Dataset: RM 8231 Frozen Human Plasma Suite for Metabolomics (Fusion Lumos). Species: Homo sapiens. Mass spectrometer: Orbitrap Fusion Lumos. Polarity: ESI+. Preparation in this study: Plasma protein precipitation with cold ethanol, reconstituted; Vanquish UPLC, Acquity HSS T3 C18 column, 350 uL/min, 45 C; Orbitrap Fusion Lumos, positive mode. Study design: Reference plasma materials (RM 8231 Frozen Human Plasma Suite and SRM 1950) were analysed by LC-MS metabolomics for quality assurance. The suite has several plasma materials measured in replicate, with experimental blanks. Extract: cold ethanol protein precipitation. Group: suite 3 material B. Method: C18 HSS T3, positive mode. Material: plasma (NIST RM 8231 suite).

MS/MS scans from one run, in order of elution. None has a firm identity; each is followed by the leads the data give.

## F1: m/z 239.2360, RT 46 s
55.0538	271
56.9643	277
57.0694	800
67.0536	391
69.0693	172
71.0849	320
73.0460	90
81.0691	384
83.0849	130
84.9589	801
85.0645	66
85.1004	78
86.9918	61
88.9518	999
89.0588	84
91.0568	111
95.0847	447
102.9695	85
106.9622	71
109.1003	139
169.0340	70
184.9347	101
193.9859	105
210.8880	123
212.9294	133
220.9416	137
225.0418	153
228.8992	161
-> Composition C16H31O+; not identified further.

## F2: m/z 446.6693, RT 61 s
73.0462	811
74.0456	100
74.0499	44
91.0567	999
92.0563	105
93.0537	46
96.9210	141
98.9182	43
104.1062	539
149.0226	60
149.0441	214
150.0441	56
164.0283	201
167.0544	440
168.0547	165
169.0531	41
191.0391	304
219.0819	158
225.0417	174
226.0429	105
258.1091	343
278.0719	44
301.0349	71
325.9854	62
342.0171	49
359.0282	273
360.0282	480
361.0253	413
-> Small ions: 168.0547 C10H6N3+, 104.1062 C5H14NO+. Commonly read as 104.1062 (choline), though other structures fit. No confident formula. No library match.

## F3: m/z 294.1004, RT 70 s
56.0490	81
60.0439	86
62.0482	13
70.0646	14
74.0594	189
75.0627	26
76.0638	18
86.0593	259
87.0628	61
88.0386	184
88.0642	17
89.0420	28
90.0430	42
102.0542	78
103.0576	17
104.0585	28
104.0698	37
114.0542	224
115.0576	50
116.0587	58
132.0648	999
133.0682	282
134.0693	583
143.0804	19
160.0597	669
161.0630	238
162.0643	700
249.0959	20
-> Likely EDTA, O=C(O)CN(CCN(CC(=O)O)CC(=O)O)CC(=O)O (C10H16N2O8, [M+H]+). Likely class: Carboxylic acids and derivatives. What was isolated is the M+1 isotope of that ion.

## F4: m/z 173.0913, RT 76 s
52.0797	46
55.0539	97	C4H7+
56.0491	71	C3H6N+
56.9643	262
57.0332	64	C3H5O+
67.0538	103	C5H7+
70.0280	70	C3H4NO+
70.0645	999	C4H8N+
71.0485	133	C4H7O+
79.0536	56	C6H7+ (loss of CH6N2O3)
83.0485	63	C5H7O+ (loss of C2H6N2O2)
84.0798	66	C5H10N+ (loss of C2H3NO3)
91.0535	218
98.0756	41
105.0691	96
109.0178	43
115.0536	111
117.0688	227
127.0493	276	C5H7N2O2+ (loss of C2H6O)
129.0681	91
130.0774	59
131.0006	53
131.0847	359
145.0640	78
145.1003	218
155.0862	50
158.0721	49
173.0944	122
-> Likely formula C7H12N2O3 ([M+H]+, ion C7H13N2O3+).

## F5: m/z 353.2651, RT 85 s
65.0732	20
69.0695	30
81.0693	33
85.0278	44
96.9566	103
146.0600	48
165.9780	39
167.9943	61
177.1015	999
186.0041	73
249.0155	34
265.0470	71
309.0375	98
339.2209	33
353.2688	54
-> Composition C19H38NaO4+; not identified further. This ion alone may not settle the call. Much of the strong signal is not assigned to this ion.

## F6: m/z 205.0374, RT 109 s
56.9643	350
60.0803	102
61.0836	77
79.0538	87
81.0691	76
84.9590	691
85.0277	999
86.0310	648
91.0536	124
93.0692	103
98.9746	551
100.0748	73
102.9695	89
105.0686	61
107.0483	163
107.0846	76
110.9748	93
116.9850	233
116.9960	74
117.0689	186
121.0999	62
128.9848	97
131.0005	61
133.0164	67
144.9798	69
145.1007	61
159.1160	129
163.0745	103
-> Small ions: 100.0748 C5H10NO+, 85.0277 C4H5O2+. Commonly read as 85.0277 (the acylcarnitine marker), though other structures fit. No confident formula. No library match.

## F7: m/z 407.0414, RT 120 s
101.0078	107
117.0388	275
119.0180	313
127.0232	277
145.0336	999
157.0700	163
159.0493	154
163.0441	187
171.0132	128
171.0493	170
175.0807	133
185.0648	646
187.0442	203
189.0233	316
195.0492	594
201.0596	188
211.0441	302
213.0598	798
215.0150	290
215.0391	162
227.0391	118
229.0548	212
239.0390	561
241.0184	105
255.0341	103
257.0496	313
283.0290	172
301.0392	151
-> Ranked ion formulas (unconfirmed): C17H10F3N4O3S+ (91% of fragment height). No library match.

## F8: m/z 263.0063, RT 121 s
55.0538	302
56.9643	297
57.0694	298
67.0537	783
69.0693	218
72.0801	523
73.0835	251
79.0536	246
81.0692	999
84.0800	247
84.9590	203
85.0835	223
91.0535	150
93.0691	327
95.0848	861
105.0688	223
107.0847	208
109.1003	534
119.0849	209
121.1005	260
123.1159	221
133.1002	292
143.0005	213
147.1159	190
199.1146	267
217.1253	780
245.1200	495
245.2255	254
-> Small ions: 57.0694 C4H9+, 55.0538 C4H7+. No confident formula. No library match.

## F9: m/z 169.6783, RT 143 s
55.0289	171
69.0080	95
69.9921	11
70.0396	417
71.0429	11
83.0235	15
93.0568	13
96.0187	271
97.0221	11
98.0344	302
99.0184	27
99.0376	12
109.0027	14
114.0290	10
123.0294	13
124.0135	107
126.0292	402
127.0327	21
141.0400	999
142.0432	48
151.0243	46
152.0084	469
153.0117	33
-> No confident formula. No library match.

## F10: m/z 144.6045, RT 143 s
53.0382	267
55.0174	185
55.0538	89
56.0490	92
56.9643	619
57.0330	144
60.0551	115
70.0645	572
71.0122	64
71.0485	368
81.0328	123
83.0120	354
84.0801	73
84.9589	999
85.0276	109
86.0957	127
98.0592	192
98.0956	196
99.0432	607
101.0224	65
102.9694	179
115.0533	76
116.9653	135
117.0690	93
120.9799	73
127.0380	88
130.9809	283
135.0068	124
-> No confident formula. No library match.

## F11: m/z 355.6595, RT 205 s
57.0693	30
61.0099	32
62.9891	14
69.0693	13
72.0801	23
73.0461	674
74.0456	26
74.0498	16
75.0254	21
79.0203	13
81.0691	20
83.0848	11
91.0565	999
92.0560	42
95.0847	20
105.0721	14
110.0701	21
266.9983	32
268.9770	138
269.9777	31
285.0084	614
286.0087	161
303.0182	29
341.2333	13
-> Reads as siloxane background ion.

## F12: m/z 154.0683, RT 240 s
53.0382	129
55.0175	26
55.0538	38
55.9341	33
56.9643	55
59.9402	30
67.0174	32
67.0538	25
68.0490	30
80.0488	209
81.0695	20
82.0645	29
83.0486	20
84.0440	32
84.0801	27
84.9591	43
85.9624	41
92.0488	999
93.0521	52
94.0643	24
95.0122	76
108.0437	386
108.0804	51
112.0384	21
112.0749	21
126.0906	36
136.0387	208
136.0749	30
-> Small ions: 108.0804 C7H10N+, 92.0488 C6H6N+, 80.0488 C5H6N+, 53.0382 C4H5+. No confident formula. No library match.

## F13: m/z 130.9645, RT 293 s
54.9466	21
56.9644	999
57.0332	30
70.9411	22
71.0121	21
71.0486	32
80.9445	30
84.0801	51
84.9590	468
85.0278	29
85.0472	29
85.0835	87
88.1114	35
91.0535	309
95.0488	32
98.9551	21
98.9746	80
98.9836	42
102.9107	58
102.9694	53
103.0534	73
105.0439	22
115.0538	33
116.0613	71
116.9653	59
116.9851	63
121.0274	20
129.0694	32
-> Likely calcium adduct ion: CaC2H3O4+.

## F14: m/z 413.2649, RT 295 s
164.9195	67
171.0059	94
172.0904	59
301.1396	383	C16H22NaO4+
413.2648	999	precursor
-> Tentatively Diisooctyl phthalate, CC(C)CCCCCOC(=O)c1ccccc1C(=O)OCCCCCC(C)C or a related isomer (C24H38O4, [M+Na]+). Likely class: Benzene and substituted derivatives.
Possible structures for C24H38O4 [M+Na]+ (probability): Dioctyl Phthalate, CCCCCCCCOC(=O)c1ccccc1C(=O)OCCCCCCCC, p=0.30; Diisooctyl phthalate, CC(C)CCCCCOC(=O)c1ccccc1C(=O)OCCCCCC(C)C, p=0.11; CCCCCCC(C)OC(=O)c1ccccc1C(=O)OC(C)CCCCCC, p=0.05; none of these, p=0.54

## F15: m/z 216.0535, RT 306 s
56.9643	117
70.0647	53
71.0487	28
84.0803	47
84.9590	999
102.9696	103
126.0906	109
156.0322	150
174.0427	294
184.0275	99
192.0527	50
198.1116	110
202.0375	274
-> Likely calcium adduct ion: CaC7H14NO4+.

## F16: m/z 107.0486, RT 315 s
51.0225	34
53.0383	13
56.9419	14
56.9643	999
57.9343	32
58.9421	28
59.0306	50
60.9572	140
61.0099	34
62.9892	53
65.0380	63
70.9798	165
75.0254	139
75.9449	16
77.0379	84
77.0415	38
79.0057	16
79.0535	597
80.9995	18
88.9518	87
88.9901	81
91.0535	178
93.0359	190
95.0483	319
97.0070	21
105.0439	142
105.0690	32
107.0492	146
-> Composition C7H7O+; not identified further. Possibly formed in the source. Much of the strong signal is not assigned to this ion.

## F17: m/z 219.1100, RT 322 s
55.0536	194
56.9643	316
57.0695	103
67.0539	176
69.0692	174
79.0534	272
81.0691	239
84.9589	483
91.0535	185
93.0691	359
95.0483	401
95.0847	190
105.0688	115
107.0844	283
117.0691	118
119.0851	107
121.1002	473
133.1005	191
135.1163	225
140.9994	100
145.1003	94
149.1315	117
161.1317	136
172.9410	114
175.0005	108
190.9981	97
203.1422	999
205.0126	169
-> Small ions: 145.1003 C11H13+, 121.1002 C9H13+, 119.0851 C9H11+, 107.0844 C8H11+, 105.0688 C8H9+, 95.0847 C7H11+, 95.0483 C6H7O+, 93.0691 C7H9+, 91.0535 C7H7+, 81.0691 C6H9+, 79.0534 C6H7+, 69.0692 C5H9+, 67.0539 C5H7+, 57.0695 C4H9+, 55.0536 C4H7+. Commonly read as 91.0535 (benzyl or tropylium), though other structures fit. No confident formula. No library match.

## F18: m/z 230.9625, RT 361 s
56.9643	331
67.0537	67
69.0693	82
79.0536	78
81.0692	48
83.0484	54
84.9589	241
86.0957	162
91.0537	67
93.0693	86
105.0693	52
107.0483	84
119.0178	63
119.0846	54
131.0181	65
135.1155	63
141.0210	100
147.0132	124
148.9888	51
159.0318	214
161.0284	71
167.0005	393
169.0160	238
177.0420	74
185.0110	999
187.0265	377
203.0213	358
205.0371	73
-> Likely calcium adduct ion: CaC6H7O5S+.

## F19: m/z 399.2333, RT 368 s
60.0553	267
70.0647	647	C4H8N+
71.0680	209
84.0440	165	C4H6NO+
86.0959	657	C5H12N+
87.0992	270
112.0862	311	C5H10N3+
113.0896	103
115.0859	214	C5H11N2O+
116.0699	632	C5H10NO2+
116.0894	95
117.0734	311
118.0747	170
129.0652	296	C5H9N2O2+
130.0686	131
130.0967	77	C5H12N3O+
158.0917	999	C6H12N3O2+
159.0948	594
160.0964	435	C7H14NO3+
175.1181	546	C6H15N4O2+
176.1210	361
177.1229	258	C7H17N2O3+
197.1276	611	C10H17N2O2+
198.1308	644
199.1328	536
313.2128	118
359.2169	85
384.2120	178
-> [M+H]+ of C17H30N6O5; probably Pyroglutamylisoleucylarginine, CCC(C)C(NC(=O)C1CCC(=O)N1)C(=O)NC(CCCN=C(N)N)C(=O)O or a near isomer. Likely class: Polypeptides.
Possible structures for C17H30N6O5 [M+H]+ (probability): Pyroglutamylisoleucylarginine, CCC(C)C(NC(=O)C1CCC(=O)N1)C(=O)NC(CCCN=C(N)N)C(=O)O, p=0.11; none of these, p=0.89
